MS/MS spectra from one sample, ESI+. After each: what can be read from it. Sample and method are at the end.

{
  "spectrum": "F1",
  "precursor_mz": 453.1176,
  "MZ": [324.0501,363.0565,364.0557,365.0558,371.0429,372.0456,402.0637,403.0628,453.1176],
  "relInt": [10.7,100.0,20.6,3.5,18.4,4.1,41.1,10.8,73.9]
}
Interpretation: Composition C24H21O9+; not identified further. This scan alone may not settle the call. Much of the strong signal is not assigned to this ion.

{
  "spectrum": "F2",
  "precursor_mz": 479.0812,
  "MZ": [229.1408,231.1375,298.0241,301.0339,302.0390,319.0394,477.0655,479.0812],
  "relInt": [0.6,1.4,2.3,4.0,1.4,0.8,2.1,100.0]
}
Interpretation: Likely formula C21H18O13 ([M+H]+, ion C21H19O13+).

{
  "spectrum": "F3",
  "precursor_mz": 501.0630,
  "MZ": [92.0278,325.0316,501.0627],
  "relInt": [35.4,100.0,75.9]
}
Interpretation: Composition C21H18NaO13+; not identified further. Likely class: Flavonoids. Another ion of the same compound would help confirm this. Confidence 0.98.
Peak formulas, by exact mass: 325.0316 C15H10NaO7+ (C6H8O6 lost); 501.0627 C21H18NaO13+ precursor

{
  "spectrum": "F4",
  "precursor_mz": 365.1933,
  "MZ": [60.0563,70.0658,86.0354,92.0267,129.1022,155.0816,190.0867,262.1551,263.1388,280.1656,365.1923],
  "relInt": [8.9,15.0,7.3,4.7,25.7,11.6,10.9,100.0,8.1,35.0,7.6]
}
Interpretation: Small ions: 155.0816 C7H11N2O2+, 129.1022 C6H13N2O+. Formula candidates: C16H25N6O4+ (79% of fragment height).

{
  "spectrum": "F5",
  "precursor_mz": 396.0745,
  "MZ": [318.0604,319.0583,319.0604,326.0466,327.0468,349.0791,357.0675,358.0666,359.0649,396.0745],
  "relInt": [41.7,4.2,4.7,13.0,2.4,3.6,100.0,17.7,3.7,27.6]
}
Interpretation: Unknown.

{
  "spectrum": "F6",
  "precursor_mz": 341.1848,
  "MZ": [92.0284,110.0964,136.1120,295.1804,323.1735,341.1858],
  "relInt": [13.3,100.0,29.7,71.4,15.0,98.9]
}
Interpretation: Tentative composition C20H25N2O3+. This scan alone may not settle the call. Confidence 0.88.
Candidates for C20H24N2O3 [M+H]+, with the chance of each: 3-hydroxyquinidine, C=CC1(O)CN2CCC1CC2C(O)c1ccnc2ccc(OC)cc12, p=0.16; C=CC1CN2CCC1CC2C(O)c1cc[n+]([O-])c2ccc(OC)cc12, p=0.15; C=CC1CN2CCC1CC2C(O)c1cc(=O)[nH]c2ccc(OC)cc12, p=0.11; C=CC1CN2CCC1CC2C(O)c1c(O)cnc2ccc(OC)cc12, p=0.03; none of these, p=0.55
Peak formulas, by exact mass: 110.0964 C7H12N+; 136.1120 C9H14N+; 295.1804 C19H23N2O+ (CH2O2 lost); 341.1858 C20H25N2O3+ precursor

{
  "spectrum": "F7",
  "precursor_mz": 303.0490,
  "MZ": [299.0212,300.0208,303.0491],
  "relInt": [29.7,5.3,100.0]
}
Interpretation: Composition C15H11O7+; not identified further. Possibly formed in the source.

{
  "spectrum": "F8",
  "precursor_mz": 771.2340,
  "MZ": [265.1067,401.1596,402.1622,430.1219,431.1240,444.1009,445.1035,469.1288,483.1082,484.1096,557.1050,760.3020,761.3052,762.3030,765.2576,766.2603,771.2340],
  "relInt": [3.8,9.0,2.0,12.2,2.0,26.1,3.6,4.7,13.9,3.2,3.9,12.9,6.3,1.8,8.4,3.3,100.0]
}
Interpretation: Composition C34H43O20+; not identified further. This scan alone may not settle the call.

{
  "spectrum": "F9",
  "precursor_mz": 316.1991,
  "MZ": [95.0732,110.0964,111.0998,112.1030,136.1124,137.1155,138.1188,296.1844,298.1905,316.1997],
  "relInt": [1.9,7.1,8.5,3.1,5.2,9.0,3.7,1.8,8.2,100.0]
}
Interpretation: Small ions: 136.1124 C9H14N+, 110.0964 C7H12N+.

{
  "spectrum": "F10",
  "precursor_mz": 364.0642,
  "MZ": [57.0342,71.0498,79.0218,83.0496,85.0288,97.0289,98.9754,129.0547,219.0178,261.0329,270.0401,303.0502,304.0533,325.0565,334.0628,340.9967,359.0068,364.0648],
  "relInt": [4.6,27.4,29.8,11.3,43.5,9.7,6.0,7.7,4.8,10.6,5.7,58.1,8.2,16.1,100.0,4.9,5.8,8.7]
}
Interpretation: Small ions: 129.0547 C6H9O3+, 97.0289 C5H5O2+, 85.0288 C4H5O2+, 83.0496 C5H7O+.

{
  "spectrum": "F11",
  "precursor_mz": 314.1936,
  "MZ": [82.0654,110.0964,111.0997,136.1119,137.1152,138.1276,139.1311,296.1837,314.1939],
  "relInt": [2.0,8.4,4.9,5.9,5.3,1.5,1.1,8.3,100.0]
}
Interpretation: Composition C19H25N2O2+; not identified further. The selected precursor is its M+1 isotope peak.

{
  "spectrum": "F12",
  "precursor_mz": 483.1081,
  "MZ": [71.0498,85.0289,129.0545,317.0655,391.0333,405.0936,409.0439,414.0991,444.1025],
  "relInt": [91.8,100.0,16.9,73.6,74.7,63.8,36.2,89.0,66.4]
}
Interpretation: Small ions: 129.0545 C6H9O3+, 85.0289 C4H5O2+.

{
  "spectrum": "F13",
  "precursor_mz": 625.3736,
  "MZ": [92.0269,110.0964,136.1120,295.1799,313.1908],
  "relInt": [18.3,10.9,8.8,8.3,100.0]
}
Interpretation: Tentative composition C38H49N4O4+. Another ion of the same compound would help confirm this. Confidence 0.67.
Peak formulas, by exact mass: 110.0964 C7H12N+; 136.1120 C9H14N+; 295.1799 C19H23N2O+; 313.1908 C19H25N2O2+

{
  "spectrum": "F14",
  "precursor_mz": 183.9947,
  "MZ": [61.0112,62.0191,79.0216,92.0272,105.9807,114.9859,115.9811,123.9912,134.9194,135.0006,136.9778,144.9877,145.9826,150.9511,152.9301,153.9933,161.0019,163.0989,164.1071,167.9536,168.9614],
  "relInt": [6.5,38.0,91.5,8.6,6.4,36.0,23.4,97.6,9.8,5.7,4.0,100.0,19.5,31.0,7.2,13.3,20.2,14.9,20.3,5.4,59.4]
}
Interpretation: Reads as inorganic or metal-containing ion. Confidence 0.80.

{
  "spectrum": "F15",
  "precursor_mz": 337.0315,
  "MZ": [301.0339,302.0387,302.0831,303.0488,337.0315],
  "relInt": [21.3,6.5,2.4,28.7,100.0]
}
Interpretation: Tentative composition C16H10NaO7+.

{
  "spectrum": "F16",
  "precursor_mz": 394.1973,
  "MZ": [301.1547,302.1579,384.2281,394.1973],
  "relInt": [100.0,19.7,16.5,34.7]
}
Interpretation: Tentative composition C19H28N3O6+. Confidence 0.89.
Peak formulas, by exact mass: 301.1547 C17H21N2O3+ (C2H7NO3 lost); 394.1973 C19H28N3O6+ precursor

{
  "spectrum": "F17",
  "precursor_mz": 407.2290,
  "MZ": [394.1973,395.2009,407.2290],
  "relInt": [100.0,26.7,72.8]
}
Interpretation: Tentative composition C20H31N4O5+. This scan alone may not settle the call. Much of the strong signal is not assigned to this ion.

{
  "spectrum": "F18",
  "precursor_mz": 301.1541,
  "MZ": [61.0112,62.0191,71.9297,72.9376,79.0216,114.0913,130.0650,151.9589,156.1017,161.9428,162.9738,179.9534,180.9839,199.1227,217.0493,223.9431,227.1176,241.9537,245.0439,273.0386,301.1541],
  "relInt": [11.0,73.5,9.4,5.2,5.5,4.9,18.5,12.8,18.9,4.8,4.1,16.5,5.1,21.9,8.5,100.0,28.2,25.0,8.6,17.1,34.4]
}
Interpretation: Tentative composition C17H21N2O3+. Possibly formed in the source. Much of the strong signal is not assigned to this ion.

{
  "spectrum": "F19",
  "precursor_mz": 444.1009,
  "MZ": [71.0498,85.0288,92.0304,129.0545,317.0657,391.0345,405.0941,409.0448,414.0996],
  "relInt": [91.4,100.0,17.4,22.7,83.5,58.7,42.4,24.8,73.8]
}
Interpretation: Small ions: 129.0545 C6H9O3+, 85.0288 C4H5O2+.
